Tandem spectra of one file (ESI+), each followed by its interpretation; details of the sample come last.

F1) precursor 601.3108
(177.028, 10) (C4H11NaO4P+)
(179.067, 36) (C8H12NaO3+)
(213.027, 10) (C7H11NaO4P+)
(259.031, 31)
(315.096, 116)
(316.098, 18)
(333.110, 9) (C14H22O7P+)
(443.176, 11) (C19H33NaO8P+)
(471.177, 35)
(499.245, 45) (C25H40O8P+)
(500.249, 12)
(501.254, 15) (C23H43NaO8P+)
(527.237, 50) (C24H41NaO9P+ (loss of C4H10O))
(528.239, 14)
(545.247, 63) (C24H43NaO10P+ (loss of C4H8))
(546.254, 17)
(599.400, 11)
(601.310, 999) (precursor)
Interpretation: Ion C28H51NaO10P+, likely [M+Na]+ of C28H51O10P; structure open. It comes off at 7.3 min.

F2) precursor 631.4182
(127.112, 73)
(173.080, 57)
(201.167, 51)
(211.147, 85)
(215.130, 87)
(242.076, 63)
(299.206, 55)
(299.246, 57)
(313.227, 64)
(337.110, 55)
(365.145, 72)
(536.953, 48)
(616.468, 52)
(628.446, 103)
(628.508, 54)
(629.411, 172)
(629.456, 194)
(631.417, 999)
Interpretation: Tentative composition C35H60NaO8+. Another ion of the same compound would help confirm this. It comes off at 7.4 min.

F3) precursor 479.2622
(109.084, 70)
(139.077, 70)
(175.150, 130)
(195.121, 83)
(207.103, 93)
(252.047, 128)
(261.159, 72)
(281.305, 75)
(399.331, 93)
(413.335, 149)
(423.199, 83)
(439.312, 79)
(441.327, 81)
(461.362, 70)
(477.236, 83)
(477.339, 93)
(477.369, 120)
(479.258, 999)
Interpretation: Tentative composition C24H40NaO8+. A better scan would help confirm this. It comes off at 7.4 min.

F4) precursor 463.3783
(107.085, 50) (C8H11+)
(149.097, 56)
(159.115, 58) (C12H15+)
(163.110, 84)
(165.091, 642) (C10H13O2+)
(177.098, 49)
(191.104, 53)
(199.114, 92)
(299.243, 60)
(379.328, 67)
(385.355, 68)
(425.352, 46)
(427.356, 999) (C29H47O2+ (loss of 2 H2O))
(428.356, 314)
(429.370, 73)
(445.370, 109)
(448.324, 79)
(461.332, 194)
Interpretation: Ion C29H51O4+, likely [M+H]+ of C29H50O4; structure open. It comes off at 7.4 min.

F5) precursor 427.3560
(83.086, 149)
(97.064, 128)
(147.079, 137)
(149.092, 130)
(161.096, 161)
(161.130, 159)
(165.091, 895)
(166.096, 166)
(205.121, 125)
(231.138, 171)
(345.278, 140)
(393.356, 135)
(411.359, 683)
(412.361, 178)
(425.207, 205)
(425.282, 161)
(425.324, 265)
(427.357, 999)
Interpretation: Composition C29H47O2+; not identified further. It comes off at 7.4 min.

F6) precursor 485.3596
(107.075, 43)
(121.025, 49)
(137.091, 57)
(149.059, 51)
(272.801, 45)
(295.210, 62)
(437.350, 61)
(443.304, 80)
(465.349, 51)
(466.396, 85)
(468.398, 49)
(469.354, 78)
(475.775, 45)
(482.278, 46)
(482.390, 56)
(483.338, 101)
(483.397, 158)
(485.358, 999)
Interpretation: Tentative composition C31H49O4+. A better scan would help confirm this. It comes off at 7.4 min.

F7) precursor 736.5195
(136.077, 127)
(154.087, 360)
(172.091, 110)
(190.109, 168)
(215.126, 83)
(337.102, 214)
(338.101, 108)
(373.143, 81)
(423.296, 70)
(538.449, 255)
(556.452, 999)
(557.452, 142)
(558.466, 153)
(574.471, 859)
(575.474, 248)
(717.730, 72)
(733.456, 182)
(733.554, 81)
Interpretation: Tentative composition C36H75NNaO12+. Another ion of the same compound would help confirm this. It comes off at 7.4 min.

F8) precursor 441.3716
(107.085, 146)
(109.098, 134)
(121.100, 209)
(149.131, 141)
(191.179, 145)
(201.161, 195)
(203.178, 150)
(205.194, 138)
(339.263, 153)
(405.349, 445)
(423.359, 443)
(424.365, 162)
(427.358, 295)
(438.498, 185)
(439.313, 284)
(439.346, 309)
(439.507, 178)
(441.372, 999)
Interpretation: Composition C30H49O2+; not identified further. It comes off at 7.5 min.

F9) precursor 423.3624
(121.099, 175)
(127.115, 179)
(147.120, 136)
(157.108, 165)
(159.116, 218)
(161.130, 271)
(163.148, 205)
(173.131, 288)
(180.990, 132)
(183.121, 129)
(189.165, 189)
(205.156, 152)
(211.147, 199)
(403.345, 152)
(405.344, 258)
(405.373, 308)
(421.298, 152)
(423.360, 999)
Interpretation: Tentative composition C30H47O+. Some main peaks are unassigned, so the spectrum may be mixed. It comes off at 7.5 min.

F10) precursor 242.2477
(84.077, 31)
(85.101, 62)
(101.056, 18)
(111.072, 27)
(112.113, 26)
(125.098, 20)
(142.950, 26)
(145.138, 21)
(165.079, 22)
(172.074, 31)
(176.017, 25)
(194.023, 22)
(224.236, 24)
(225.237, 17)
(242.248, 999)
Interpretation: Tentative composition C15H32NO+. It comes off at 7.5 min.

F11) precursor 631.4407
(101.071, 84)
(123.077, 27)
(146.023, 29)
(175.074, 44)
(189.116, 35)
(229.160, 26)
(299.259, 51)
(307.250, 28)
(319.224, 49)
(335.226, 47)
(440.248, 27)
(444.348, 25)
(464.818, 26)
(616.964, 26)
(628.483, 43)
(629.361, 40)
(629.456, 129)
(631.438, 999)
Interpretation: Fragments with one fitting formula: 101.071 C4H9N2O+. It comes off at 7.5 min.

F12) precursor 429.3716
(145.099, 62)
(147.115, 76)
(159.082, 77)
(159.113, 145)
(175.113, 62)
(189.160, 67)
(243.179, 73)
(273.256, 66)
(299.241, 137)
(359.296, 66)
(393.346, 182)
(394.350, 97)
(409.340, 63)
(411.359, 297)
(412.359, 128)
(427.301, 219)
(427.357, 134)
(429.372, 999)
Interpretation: Composition C29H49O2+; not identified further. It comes off at 7.5 min.

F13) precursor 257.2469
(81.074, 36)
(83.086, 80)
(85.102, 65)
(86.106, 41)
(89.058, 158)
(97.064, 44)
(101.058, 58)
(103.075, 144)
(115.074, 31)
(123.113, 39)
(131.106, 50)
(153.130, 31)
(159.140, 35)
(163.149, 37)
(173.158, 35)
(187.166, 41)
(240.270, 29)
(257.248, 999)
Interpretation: Composition C16H33O2+; not identified further. It comes off at 7.5 min.

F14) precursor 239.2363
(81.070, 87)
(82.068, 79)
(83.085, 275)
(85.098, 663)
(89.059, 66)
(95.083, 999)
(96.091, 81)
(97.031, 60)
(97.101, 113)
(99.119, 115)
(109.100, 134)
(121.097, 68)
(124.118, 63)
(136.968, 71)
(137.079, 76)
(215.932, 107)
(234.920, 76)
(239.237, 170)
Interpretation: Composition C16H31O+; not identified further. A better scan would help confirm this. Some main peaks are unassigned, so the spectrum may be mixed. It comes off at 7.6 min.

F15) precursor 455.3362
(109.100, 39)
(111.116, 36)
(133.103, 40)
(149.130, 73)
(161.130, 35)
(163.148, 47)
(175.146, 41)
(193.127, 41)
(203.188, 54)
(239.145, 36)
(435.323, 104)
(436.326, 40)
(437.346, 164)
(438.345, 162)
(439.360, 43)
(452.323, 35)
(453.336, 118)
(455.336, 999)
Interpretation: Fragments with one fitting formula: 163.148 C12H19+, 111.116 C8H15+. It comes off at 7.6 min.

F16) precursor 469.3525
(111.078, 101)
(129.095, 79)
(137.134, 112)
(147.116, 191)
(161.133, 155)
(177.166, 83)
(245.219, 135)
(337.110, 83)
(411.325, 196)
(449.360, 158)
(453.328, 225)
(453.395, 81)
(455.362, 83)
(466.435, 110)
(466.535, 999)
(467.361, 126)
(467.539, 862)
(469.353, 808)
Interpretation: Fragments with one fitting formula: 161.133 C12H17+, 147.116 C11H15+. It comes off at 7.6 min.

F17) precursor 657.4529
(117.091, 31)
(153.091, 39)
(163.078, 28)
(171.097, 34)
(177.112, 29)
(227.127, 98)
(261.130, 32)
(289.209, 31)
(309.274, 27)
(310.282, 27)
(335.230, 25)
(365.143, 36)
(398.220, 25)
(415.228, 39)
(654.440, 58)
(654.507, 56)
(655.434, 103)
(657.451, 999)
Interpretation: Tentative composition C34H66NaO10+. Another ion of the same compound would help confirm this. It comes off at 7.6 min.

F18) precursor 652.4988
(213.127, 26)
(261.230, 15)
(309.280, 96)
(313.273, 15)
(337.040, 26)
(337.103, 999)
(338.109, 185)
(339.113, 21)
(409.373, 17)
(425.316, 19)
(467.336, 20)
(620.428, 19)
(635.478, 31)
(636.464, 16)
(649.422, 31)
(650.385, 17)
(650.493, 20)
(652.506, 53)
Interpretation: Composition C34H70NO10+; not identified further. A better scan would help confirm this. It comes off at 7.6 min.

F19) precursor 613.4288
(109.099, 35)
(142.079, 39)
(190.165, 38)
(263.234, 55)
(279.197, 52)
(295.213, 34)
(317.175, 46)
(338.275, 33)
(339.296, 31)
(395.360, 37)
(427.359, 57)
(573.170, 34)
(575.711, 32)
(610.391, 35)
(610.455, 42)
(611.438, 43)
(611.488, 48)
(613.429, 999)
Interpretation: Tentative composition C32H62NaO9+. Another ion of the same compound would help confirm this. It comes off at 7.6 min.

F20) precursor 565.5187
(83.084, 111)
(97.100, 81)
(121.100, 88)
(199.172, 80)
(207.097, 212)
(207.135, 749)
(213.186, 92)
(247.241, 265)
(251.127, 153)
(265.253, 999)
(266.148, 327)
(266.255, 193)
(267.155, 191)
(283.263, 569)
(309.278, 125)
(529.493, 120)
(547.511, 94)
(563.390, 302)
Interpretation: Composition C36H69O4+; not identified further. It comes off at 7.7 min.

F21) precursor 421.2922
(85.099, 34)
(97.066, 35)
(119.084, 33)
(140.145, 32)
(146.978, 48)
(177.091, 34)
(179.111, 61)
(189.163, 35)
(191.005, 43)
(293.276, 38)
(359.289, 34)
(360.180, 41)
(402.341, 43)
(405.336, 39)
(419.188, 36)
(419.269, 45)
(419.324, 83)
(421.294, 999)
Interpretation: Composition C23H42NaO5+; not identified further. Another ion of the same compound would help confirm this. It comes off at 7.7 min.

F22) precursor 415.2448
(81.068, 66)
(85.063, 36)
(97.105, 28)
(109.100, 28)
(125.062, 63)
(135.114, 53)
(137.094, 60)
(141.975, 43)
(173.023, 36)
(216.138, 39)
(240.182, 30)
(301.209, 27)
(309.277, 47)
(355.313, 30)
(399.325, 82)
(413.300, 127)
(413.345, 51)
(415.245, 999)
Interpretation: Fragments with one fitting formula: 109.100 C8H13+. It comes off at 7.7 min.

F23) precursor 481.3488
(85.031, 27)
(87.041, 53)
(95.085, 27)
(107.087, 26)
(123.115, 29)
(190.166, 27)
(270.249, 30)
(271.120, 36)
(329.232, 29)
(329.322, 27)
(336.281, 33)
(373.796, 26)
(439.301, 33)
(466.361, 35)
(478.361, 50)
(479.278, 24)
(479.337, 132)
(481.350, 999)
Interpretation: Composition C26H50NaO6+; not identified further. Another ion of the same compound would help confirm this. It comes off at 7.7 min.

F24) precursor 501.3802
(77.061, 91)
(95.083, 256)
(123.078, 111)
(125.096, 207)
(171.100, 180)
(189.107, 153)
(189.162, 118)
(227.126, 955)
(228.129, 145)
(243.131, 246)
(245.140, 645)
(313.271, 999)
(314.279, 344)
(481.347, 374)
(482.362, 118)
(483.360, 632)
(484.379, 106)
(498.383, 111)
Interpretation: Tentative composition C28H53O7+. Another ion of the same compound would help confirm this. It comes off at 7.7 min.

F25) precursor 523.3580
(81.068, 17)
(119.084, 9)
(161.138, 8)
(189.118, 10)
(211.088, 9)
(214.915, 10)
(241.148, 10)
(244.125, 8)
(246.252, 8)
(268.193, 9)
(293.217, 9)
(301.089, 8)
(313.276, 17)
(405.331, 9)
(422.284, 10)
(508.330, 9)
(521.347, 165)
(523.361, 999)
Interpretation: Tentative composition C30H51O7+. A better scan would help confirm this. It comes off at 7.7 min.

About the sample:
Source: Homo sapiens
Acquired on: maXis
Material: feces
Dataset: Danone fermentation study
Keywords: fecal, fermentation, fermented foods
